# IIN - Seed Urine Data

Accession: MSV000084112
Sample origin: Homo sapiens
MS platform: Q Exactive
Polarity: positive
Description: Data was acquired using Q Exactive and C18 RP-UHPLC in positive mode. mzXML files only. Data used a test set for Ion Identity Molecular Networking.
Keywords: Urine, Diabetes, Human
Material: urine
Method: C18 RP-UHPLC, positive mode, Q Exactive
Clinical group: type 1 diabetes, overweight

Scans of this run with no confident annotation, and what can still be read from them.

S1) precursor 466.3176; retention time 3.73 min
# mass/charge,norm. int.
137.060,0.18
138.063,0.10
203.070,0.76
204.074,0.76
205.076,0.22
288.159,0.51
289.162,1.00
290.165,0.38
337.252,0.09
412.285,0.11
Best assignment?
Ion formula probably C26H44NO6+. A better scan would help confirm this.

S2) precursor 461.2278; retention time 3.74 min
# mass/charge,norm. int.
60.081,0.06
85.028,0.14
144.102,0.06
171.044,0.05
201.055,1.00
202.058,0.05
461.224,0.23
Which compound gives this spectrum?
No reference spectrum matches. Ranked ion formulas (unconfirmed): C24H33N2O7+ (score 0.56, explains 91%). If C24H33N2O7+: assigned ions: 201.055 C12H9O3+, 171.044 C11H7O2+, 144.102 C7H14NO2+, 85.028 C4H5O2+, 60.081 C3H10N+.

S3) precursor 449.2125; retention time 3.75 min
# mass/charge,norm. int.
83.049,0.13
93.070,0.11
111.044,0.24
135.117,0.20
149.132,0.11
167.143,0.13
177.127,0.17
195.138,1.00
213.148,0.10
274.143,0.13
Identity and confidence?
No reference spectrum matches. Ranked ion formulas (unconfirmed): C19H33N2O10+ (score 0.78, explains 96%). If C19H33N2O10+: fragments: 274.143 C16H20NO3+, 213.148 C12H21O3+, 195.138 C12H19O2+, 177.127 C12H17O+, 167.143 C11H19O+, 149.132 C11H17+, 135.117 C10H15+, 111.044 C6H7O2+, 93.070 C7H9+, 83.049 C5H7O+.

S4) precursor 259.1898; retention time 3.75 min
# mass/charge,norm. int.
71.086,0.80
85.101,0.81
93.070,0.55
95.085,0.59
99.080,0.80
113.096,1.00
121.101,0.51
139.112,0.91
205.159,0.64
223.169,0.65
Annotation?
A weak lead: FA 14:1;O2, C14H26O4, [M+H]+.
Annotated peaks: 223.169 C14H23O2+ loss of 2 H2O | 205.159 C14H21O+ loss of 3 H2O | 139.112 C9H15O+ | 121.101 C9H13+ | 113.096 C7H13O+ | 99.080 C6H11O+ | 95.085 C7H11+ | 93.070 C7H9+ | 85.101 C6H13+ | 71.086 C5H11+

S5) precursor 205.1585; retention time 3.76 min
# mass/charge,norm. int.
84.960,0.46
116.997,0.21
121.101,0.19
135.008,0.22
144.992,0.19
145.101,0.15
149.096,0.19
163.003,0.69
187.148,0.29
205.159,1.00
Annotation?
Ion formula C14H21O+; adduct and structure open.

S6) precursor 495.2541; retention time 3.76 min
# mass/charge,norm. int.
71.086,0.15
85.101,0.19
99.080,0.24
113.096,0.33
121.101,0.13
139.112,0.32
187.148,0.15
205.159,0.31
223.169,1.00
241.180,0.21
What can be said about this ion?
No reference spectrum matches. Formula: undetermined. Fragments with one fitting formula: 139.112 C9H15O+, 121.101 C9H13+, 113.096 C7H13O+, 99.080 C6H11O+, 85.101 C6H13+, 71.086 C5H11+.

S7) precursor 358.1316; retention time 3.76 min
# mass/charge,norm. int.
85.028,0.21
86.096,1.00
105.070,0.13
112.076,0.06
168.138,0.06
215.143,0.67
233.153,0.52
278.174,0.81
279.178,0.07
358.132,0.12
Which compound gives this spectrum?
[M+H]+ of C16H23NO6S; a weak lead is Desmethyltetrahydropiperine sulfate, O=C(CCCCc1ccc(O)c(OS(=O)(=O)O)c1)N1CCCCC1 or something close to it.
Possible structures for C16H23NO6S [M+H]+ (probability): 0.42 Desmethyltetrahydropiperine sulfate, O=C(CCCCc1ccc(O)c(OS(=O)(=O)O)c1)N1CCCCC1 | 0.04 O=C(CCCCc1ccc(OS(=O)(=O)O)c(O)c1)N1CCCCC1 (in silico) | 0.54 not listed
Annotated peaks: 358.132 C16H24NO6S+ (precursor) | 278.174 C16H24NO3+ loss of SO3 | 233.153 C15H21O2+ | 215.143 C15H19O+ | 168.138 C10H18NO+ | 112.076 C6H10NO+ | 105.070 C8H9+ | 86.096 C5H12N+ | 85.028 C4H5O2+

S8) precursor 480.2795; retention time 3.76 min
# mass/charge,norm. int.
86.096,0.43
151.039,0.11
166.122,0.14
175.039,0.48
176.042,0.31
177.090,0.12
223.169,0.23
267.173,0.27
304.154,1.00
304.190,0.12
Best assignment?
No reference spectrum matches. Formula: undetermined. Fragments with one fitting formula: 166.122 C10H16NO+, 86.096 C5H12N+. Possible markers: 86.096 (leucine or isoleucine immonium).

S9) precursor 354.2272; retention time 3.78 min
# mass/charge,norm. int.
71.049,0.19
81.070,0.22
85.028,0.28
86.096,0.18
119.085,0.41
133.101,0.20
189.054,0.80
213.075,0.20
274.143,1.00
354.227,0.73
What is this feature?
Ion C19H32NO5+, likely [M+H]+ of C19H31NO5; structure open.
Possible structures for C19H31NO5 [M+H]+ (probability): 0.19 CCC=CCC1C(=O)CCC1CC(=O)OC(CC(=O)[O-])C[N+](C)(C)C (in silico) | 0.81 not listed
Annotated peaks: 354.227 C19H32NO5+ (precursor) | 274.143 C16H20NO3+ loss of C3H12O2 | 213.075 C10H13O5+ | 189.054 C11H9O3+ | 133.101 C10H13+ | 119.085 C9H11+ | 86.096 C5H12N+ | 85.028 C4H5O2+ | 81.070 C6H9+ | 71.049 C4H7O+

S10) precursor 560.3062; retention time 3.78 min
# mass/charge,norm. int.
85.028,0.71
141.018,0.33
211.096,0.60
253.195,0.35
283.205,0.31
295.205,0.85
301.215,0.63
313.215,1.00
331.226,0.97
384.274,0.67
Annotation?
Ion formula C27H46NO11+; adduct and structure open. Likely class: Steroids and steroid derivatives.
Annotated peaks: 384.274 C21H38NO5+ | 331.226 C21H31O3+ | 301.215 C20H29O2+ | 295.205 C21H27O+ | 283.205 C20H27O+ | 253.195 C19H25+ | 211.096 C11H15O4+ | 141.018 C6H5O4+ | 85.028 C4H5O2+

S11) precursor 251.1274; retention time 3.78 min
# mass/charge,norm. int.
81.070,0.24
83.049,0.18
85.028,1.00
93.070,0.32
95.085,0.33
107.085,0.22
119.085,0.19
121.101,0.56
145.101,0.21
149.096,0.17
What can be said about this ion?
Ion formula C14H19O4+; adduct and structure open. A better scan would help confirm this.
Annotated peaks: 149.096 C10H13O+ | 145.101 C11H13+ | 121.101 C9H13+ | 119.085 C9H11+ | 107.085 C8H11+ | 95.085 C7H11+ | 93.070 C7H9+ | 85.028 C4H5O2+ | 83.049 C5H7O+ | 81.070 C6H9+

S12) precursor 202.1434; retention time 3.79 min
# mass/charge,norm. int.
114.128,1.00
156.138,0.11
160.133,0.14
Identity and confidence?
Likely N-Acetylaminooctanoic acid, CCCCCCC(NC(C)=O)C(=O)O (C10H19NO3, [M+H]+). Likely class: Carboxylic acids and derivatives.
Possible structures for C10H19NO3 [M+H]+ (probability): 0.73 N-Acetylaminooctanoic acid, CCCCCCC(NC(C)=O)C(=O)O | 0.27 not listed
Annotated peaks: 160.133 C8H18NO2+ loss of C2H2O | 156.138 C9H18NO+ loss of CH2O2 | 114.128 C7H16N+ loss of C3H4O3

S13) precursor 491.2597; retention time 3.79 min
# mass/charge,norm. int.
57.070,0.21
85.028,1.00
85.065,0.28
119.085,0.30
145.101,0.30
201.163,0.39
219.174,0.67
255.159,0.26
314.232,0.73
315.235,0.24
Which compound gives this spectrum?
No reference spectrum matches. Ranked ion formulas (unconfirmed): C22H39N2O10+ (score 0.65, explains 95%); C23H43N2O5S2+ (score 0.09, explains 100%). If C22H39N2O10+: assigned ions: 314.232 C17H32NO4+, 255.159 C14H23O4+, 219.174 C15H23O+, 201.163 C15H21+, 145.101 C11H13+, 119.085 C9H11+, 85.065 C5H9O+, 85.028 C4H5O2+, 57.070 C4H9+.

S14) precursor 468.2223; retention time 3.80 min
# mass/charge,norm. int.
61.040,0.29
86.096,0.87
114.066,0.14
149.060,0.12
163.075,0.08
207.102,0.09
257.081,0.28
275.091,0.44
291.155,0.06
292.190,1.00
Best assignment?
Ion C23H34NO9+, likely [M+H]+ of C23H33NO9; structure open.
Possible structures for C23H33NO9 [M+H]+ (probability): 0.18 COc1cc(CCCCC(=O)N2CCCCC2)ccc1OC1OC(C(=O)O)C(O)C(O)C1O (in silico) | 0.82 not listed
Annotated peaks: 292.190 C17H26NO3+ | 275.091 C15H15O5+ | 257.081 C15H13O4+ | 207.102 C12H15O3+ | 163.075 C10H11O2+ | 149.060 C9H9O2+ | 86.096 C5H12N+

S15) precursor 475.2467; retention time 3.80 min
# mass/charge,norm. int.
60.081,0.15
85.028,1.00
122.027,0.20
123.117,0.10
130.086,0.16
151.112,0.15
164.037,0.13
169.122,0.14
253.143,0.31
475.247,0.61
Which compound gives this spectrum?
Ion C22H39N2O7S+, likely [M+H]+ of C22H38N2O7S; structure open.
Possible structures for C22H38N2O7S [M+H]+ (probability): 0.15 CCCCCC=CC(CC(=O)OC(CC(=O)[O-])C[N+](C)(C)C)SCC(NC(C)=O)C(=O)O (in silico) | 0.85 not listed
Annotated peaks: 475.247 C22H39N2O7S+ (precursor) | 253.143 C14H21O4+ | 169.122 C10H17O2+ | 164.037 C5H10NO3S+ | 151.112 C10H15O+ | 130.086 C6H12NO2+ | 123.117 C9H15+ | 122.027 C3H8NO2S+ | 85.028 C4H5O2+ | 60.081 C3H10N+

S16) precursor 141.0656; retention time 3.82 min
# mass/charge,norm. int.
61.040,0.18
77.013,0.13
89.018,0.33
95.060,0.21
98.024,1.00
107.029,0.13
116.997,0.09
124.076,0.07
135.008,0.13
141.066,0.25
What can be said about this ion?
Ion C6H9N2O2+, likely [M+H]+ of C6H8N2O2; structure open.
Annotated peaks: 141.066 C6H9N2O2+ (precursor) | 98.024 C4H4NO2+ loss of C2H5N | 95.060 C5H7N2+ loss of CH2O2 | 77.013 C4HN2+ loss of C2H8O2

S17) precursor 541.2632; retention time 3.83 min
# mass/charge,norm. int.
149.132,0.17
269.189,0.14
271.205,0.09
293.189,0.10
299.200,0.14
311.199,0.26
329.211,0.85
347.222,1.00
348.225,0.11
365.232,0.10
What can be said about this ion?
[M+H]+ of C27H40O11; a weak lead is CC12CCC(OC3OC(C(=O)O)C(O)C(O)C3O)CC1CCC1C2C(=O)CC2(C)C1CCC2(O)C(=O)CO or something close to it. Likely class: Steroids and steroid derivatives.
Possible structures for C27H40O11 [M+H]+ (probability): 0.33 CC12CCC(OC3OC(C(=O)O)C(O)C(O)C3O)CC1CCC1C2C(=O)CC2(C)C1CCC2(O)C(=O)CO | 0.23 CC12CCC(O)CC1CCC1C2C(=O)CC2(C)C1CCC2(O)C(=O)COC1OC(C(=O)O)C(O)C(O)C1O | 0.44 not listed
Annotated peaks: 365.232 C21H33O5+ | 347.222 C21H31O4+ | 329.211 C21H29O3+ | 311.199 C21H27O2+ | 299.200 C20H27O2+ | 293.189 C21H25O+ | 271.205 C19H27O+ | 269.189 C19H25O+ | 149.132 C11H17+

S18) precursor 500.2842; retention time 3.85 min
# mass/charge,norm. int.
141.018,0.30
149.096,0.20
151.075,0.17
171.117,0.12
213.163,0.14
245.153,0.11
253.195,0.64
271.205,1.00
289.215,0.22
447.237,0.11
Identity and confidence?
[M+NH4]+ of C25H38O9; a weak lead is 11-beta-hydroxyandrosterone-3-glucuronide, CC12CC(O)C3C(CCC4CC(OC5OC(C(=O)O)C(O)C(O)C5O)CCC43C)C1CCC2=O or something close to it. Likely class: Steroids and steroid derivatives.
Possible structures for C25H38O9 [M+NH4]+ (probability): 0.41 11-beta-hydroxyandrosterone-3-glucuronide, CC12CC(O)C3C(CCC4CC(OC5OC(C(=O)O)C(O)C(O)C5O)CCC43C)C1CCC2=O | 0.07 CC12CCC3C(CCC4CC(OC5OC(C(=O)O)C(O)C(O)C5O)CC(O)C43C)C1CCC2=O | 0.52 not listed
Annotated peaks: 447.237 C25H35O7+ loss of 2 H2O + NH3 | 289.215 C19H29O2+ | 271.205 C19H27O+ | 253.195 C19H25+ | 245.153 C16H21O2+ | 213.163 C16H21+ | 171.117 C13H15+ | 151.075 C9H11O2+ | 149.096 C10H13O+ | 141.018 C6H5O4+

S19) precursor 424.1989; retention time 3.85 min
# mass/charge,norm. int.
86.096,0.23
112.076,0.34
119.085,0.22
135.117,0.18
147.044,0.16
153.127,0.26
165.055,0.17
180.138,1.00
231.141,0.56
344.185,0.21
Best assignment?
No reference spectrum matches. Formula: undetermined. Fragments with one fitting formula: 153.127 C10H17O+, 135.117 C10H15+, 119.085 C9H11+, 112.076 C6H10NO+, 86.096 C5H12N+. Possible markers: 86.096 (leucine or isoleucine immonium).

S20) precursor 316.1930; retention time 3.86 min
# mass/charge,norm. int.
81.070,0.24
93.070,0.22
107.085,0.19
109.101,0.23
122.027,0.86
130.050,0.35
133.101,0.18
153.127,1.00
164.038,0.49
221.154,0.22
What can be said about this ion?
Ion formula probably C16H30NO3S+. A better scan would help confirm this.
Annotated peaks: 221.154 C14H21O2+ loss of C2H9NOS | 164.038 C5H10NO3S+ | 153.127 C10H17O+ | 133.101 C10H13+ | 130.050 C5H8NO3+ | 122.027 C3H8NO2S+ | 109.101 C8H13+ | 107.085 C8H11+ | 93.070 C7H9+ | 81.070 C6H9+

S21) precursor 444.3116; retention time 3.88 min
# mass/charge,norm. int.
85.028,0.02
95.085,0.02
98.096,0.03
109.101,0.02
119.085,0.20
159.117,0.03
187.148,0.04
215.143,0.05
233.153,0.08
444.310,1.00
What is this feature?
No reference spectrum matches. Ranked ion formulas (unconfirmed): C27H42NO4+ (score 0.53, explains 96%). If C27H42NO4+: fragment formulas: 233.153 C15H21O2+, 215.143 C15H19O+, 187.148 C14H19+, 159.117 C12H15+, 119.085 C9H11+, 109.101 C8H13+, 98.096 C6H12N+, 95.085 C7H11+, 85.028 C4H5O2+.

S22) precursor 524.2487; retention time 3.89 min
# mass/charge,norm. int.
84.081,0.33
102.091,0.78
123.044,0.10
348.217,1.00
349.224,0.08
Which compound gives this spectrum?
Ion C26H38NO10+, likely [M+H]+ of C26H37NO10; structure open.
Annotated peaks: 348.217 C20H30NO4+ | 123.044 C7H7O2+ | 102.091 C5H12NO+ | 84.081 C5H10N+

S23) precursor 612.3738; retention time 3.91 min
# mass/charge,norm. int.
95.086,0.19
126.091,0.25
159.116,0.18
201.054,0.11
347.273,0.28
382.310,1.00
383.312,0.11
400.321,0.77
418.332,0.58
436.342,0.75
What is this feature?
Ion C32H54NO10+, likely [M+H]+ of C32H53NO10; structure open. Likely class: Steroids and steroid derivatives.
Annotated peaks: 436.342 C26H46NO4+ | 418.332 C26H44NO3+ | 400.321 C26H42NO2+ | 382.310 C26H40NO+ | 201.054 C12H9O3+ | 159.116 C12H15+ | 126.091 C7H12NO+ | 95.086 C7H11+

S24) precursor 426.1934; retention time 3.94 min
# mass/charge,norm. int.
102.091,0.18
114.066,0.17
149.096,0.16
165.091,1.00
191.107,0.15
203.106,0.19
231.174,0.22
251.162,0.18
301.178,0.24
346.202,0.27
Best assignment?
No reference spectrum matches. Ranked ion formulas (unconfirmed): C21H32NO6S+ (score 0.30, explains 90%). Fragments with one fitting formula: 149.096 C10H13O+, 114.066 C4H8N3O+, 102.091 C5H12NO+.

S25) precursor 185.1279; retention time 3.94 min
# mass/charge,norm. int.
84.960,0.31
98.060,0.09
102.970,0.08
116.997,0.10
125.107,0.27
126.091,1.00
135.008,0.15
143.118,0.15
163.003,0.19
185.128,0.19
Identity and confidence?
Ion C9H17N2O2+, likely [M+H]+ of C9H16N2O2; structure open.
Possible structures for C9H16N2O2 [M+H]+ (probability): 0.46 N-[3-(2-oxopyrrolidin-1-yl)propyl]acetamide, CC(=O)NCCCN1CCCC1=O | 0.54 not listed
Annotated peaks: 185.128 C9H17N2O2+ (precursor) | 143.118 C7H15N2O+ loss of C2H2O | 126.091 C7H12NO+ loss of C2H5NO | 125.107 C7H13N2+ loss of C2H4O2 | 98.060 C5H8NO+ loss of C4H9NO

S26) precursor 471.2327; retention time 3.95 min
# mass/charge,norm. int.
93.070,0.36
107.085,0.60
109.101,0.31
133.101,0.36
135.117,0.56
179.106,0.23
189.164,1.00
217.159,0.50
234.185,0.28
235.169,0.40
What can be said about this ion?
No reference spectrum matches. Ranked ion formulas (unconfirmed): C22H35N2O9+ (score 0.63, explains 100%). If C22H35N2O9+: fragments: 235.169 C15H23O2+, 234.185 C15H24NO+, 217.159 C15H21O+, 189.164 C14H21+, 179.106 C11H15O2+, 135.117 C10H15+, 133.101 C10H13+, 109.101 C8H13+, 107.085 C8H11+, 93.070 C7H9+.

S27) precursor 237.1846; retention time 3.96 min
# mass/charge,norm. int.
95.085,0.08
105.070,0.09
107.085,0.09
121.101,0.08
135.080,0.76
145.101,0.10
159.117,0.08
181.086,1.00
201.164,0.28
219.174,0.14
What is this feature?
Ion C15H25O2+, likely [M+H]+ of C15H24O2; structure open.
Annotated peaks: 219.174 C15H23O+ loss of H2O | 201.164 C15H21+ loss of 2 H2O | 159.117 C12H15+ loss of C3H10O2 | 135.080 C9H11O+ | 121.101 C9H13+ | 107.085 C8H11+ | 105.070 C8H9+ | 95.085 C7H11+

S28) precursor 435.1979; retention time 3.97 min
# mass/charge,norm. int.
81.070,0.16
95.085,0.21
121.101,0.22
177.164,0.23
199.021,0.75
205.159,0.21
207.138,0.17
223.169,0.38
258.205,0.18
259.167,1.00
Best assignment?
Ion C21H32NaO8+, likely [M+Na]+ of C21H32O8; structure open.
Annotated peaks: 259.167 C15H24NaO2+ | 223.169 C14H23O2+ | 207.138 C13H19O2+ | 205.159 C14H21O+ | 199.021 C6H8NaO6+ | 177.164 C13H21+ | 121.101 C9H13+ | 95.085 C7H11+ | 81.070 C6H9+

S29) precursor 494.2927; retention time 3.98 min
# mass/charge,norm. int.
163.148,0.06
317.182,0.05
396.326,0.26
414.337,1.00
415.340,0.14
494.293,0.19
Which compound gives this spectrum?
Ion formula probably C27H44NO5S+.
Annotated peaks: 494.293 C27H44NO5S+ (precursor) | 414.337 C27H44NO2+ loss of SO3 | 396.326 C27H42NO+ loss of H2O4S | 163.148 C12H19+

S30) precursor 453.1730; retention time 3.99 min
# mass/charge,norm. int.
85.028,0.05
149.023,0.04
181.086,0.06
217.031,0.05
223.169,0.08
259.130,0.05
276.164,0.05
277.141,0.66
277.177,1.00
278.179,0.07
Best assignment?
Ion formula probably C22H29O10+. A better scan would help confirm this. Much of the strong signal is not assigned to this ion.
